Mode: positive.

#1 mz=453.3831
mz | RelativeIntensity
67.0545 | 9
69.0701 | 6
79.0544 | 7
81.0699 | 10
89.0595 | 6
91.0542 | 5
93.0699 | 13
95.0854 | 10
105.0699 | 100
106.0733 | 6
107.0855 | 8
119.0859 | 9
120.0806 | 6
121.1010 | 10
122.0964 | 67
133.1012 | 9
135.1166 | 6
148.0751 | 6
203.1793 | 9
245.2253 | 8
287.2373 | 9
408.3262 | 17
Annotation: Assigned ions: 408.3262 C28H42NO+, 122.0964 C8H12N+, 105.0699 C8H9+. Best ion formula, uncertain: C30H49N2O+. Eluted at 341 s.
Structure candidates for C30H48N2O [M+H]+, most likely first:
- CC(C)CCCC(C)C1CCC2(C)C3=C(CCC12C)C1(C)Cc2nonc2C(C)(C)C1CC3 (22%)
- not listed (78%)

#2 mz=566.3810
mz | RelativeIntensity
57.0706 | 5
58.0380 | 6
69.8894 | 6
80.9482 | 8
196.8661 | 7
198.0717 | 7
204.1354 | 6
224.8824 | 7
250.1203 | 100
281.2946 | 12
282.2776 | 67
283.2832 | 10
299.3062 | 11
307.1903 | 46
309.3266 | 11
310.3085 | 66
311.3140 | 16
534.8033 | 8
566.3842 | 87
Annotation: Peaks explained: 307.1903 C18H27O4+, 250.1203 C10H21NO4P+, 57.0706 C4H9+. Ion formula C28H57NO8P+; adduct and structure open. Eluted at 351 s.

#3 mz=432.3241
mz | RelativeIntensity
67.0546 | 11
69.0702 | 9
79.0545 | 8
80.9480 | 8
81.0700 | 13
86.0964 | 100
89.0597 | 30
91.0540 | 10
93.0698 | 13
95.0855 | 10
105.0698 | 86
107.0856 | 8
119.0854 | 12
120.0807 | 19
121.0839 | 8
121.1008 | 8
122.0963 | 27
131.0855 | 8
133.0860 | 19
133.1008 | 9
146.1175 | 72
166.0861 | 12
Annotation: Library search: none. No formula scored well. Small ions: 146.1175 C7H16NO2+, 105.0698 C8H9+, 86.0964 C5H12N+. Possible markers: 86.0964 (leucine or isoleucine immonium). Eluted at 339 s.

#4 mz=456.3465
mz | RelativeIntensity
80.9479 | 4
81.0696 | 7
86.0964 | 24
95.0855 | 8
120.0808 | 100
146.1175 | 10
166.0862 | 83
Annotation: Assigned ions: 166.0862 C9H12NO2+, 120.0808 C8H10N+, 86.0964 C5H12N+. Tentatively the lipid FA 20:2 amide of phenylalanine (C29H45NO3, [M+H]+). Eluted at 342 s.

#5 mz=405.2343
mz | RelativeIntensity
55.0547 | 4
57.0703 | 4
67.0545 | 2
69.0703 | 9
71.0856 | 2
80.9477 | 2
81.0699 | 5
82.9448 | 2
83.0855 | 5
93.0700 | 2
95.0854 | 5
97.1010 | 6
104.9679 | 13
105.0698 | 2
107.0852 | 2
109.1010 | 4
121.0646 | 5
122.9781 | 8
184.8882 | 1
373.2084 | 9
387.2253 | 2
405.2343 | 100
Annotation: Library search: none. No formula scored well. Mass differences fit H2O to 387.2253, CH4O to 373.2084. Small ions: 97.1010 C7H13+, 95.0854 C7H11+, 69.0703 C5H9+. Eluted at 347 s.

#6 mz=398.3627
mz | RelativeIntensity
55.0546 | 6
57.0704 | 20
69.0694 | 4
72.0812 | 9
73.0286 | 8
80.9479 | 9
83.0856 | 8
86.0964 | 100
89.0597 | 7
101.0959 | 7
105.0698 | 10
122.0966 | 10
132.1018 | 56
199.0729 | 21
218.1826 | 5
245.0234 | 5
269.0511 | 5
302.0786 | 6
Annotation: Fragments: 132.1018 C6H14NO2+, 86.0964 C5H12N+. Tentatively 4-methyl-2-(octadecanoylamino)pentanoic acid, CCCCCCCCCCCCCCCCCC(=O)NC(CC(C)C)C(=O)O or a related isomer (C24H47NO3, [M+H]+). Likely class: Carboxylic acids and derivatives. Eluted at 356 s.
Structure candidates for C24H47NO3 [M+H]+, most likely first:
- 4-methyl-2-(octadecanoylamino)pentanoic acid, CCCCCCCCCCCCCCCCCC(=O)NC(CC(C)C)C(=O)O (52%)
- not listed (48%)

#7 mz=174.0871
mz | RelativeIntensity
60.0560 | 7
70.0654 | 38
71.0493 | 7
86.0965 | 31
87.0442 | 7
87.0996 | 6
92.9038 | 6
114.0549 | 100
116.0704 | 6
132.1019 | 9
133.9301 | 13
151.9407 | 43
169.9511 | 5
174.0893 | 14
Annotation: Peaks explained: 114.0549 C5H8NO2+, 86.0965 C5H12N+, 71.0493 C4H7O+, 70.0654 C4H8N+. Best ion formula, uncertain: C6H12N3O3+. Eluted at 379 s.
Structure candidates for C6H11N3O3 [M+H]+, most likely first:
- 2-oxoarginine, N=C(N)NCCCC(=O)C(=O)O (37%)
- not listed (63%)

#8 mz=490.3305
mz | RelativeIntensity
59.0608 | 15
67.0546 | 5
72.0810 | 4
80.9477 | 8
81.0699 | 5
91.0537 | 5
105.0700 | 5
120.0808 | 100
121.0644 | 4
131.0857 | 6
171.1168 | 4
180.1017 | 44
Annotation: Fragments: 180.1017 C10H14NO2+, 131.0857 C10H11+, 120.0808 C8H10N+, 105.0700 C8H9+, 91.0537 C7H7+, 67.0546 C5H7+. Best ion formula, uncertain: C32H44NO3+. Likely class: Carboxylic acids and derivatives. Eluted at 339 s.

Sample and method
Source given for the study: environmental samples
Mass spectrometer: Q Exactive
Study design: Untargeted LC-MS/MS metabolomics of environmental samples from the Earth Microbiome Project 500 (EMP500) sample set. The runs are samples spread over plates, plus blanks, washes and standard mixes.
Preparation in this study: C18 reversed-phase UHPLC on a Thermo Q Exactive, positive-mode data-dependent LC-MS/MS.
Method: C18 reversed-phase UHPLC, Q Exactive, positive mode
Dataset: EMP 500 Metabolomics
